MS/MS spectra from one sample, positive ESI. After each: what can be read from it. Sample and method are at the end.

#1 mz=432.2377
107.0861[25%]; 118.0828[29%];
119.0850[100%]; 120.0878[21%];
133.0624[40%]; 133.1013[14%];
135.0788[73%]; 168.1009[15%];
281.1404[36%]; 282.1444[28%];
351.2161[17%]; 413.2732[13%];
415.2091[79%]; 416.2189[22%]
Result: Best ion formula, uncertain: C24H34NO6+. Elutes at 5.3 min.
Peak formulas, by exact mass: m/z 416.2189 C24H32O6+•; m/z 415.2091 C24H31O6+ loss of NH3; m/z 351.2161 C20H31O5+ loss of C4H3NO; m/z 282.1444 C15H22O5+•; m/z 281.1404 C18H19NO2+•; m/z 168.1009 C9H14NO2+; m/z 133.1013 C10H13+; m/z 119.0850 C9H11+; m/z 107.0861 C8H11+

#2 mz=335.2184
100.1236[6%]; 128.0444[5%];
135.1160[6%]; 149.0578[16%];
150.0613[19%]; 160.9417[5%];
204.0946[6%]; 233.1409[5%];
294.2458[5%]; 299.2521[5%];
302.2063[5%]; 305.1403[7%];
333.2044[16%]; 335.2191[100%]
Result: Best ion formula, uncertain: C18H32NaO4+. This scan alone may not settle the call. Elutes at 5.4 min.

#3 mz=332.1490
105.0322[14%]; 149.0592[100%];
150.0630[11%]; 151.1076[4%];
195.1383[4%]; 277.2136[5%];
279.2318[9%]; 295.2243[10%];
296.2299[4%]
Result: Best ion formula, uncertain: C18H22NO5+. Elutes at 5.4 min.
Peak formulas, by exact mass: m/z 195.1383 C12H19O2+; m/z 149.0592 C9H9O2+; m/z 105.0322 C7H5O+

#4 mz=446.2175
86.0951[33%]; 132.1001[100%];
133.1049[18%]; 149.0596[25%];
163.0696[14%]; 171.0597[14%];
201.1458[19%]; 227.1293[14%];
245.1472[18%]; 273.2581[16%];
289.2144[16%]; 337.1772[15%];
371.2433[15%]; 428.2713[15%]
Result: Best ion formula, uncertain: C24H32NO7+. This scan alone may not settle the call. Elutes at 5.6 min.

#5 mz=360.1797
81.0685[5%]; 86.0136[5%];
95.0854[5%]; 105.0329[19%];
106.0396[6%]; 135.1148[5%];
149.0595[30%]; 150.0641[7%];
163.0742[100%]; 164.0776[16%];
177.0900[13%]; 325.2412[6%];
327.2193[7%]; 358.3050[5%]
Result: Best ion formula, uncertain: C20H26NO5+. Elutes at 5.8 min.
Peak formulas, by exact mass: m/z 177.0900 C11H13O2+; m/z 163.0742 C10H11O2+; m/z 149.0595 C9H9O2+; m/z 105.0329 C7H5O+; m/z 95.0854 C7H11+

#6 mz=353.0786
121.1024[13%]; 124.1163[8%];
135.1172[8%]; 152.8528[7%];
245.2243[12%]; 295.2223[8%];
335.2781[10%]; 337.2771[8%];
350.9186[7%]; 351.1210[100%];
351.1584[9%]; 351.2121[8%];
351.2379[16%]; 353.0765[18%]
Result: Low-mass fragments fit 135.1172 C10H15+. Elutes at 5.8 min.

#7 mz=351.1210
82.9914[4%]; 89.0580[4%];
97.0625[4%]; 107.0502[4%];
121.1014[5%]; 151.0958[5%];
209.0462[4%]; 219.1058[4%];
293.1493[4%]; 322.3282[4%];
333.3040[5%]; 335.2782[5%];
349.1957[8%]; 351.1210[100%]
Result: The ion is C19H20NaO5+. This ion alone may not settle the call. Elutes at 5.8 min.

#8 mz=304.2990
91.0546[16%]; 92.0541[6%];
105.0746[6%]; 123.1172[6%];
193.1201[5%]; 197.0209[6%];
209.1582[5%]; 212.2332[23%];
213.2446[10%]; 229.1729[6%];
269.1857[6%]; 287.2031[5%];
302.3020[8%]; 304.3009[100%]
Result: Low-mass fragments fit 123.1172 C9H15+, 91.0546 C7H7+. Elutes at 5.8 min.

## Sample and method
Organism or sample type: Homo sapiens
MS platform: maXis
Preparation in this study: Swab samples analyzed by LC-MS on a C18 column in positive mode, maXis instrument.
Material: skin swab, eye
Method: C18 column, positive mode, maXis
Study: Surferbiome London
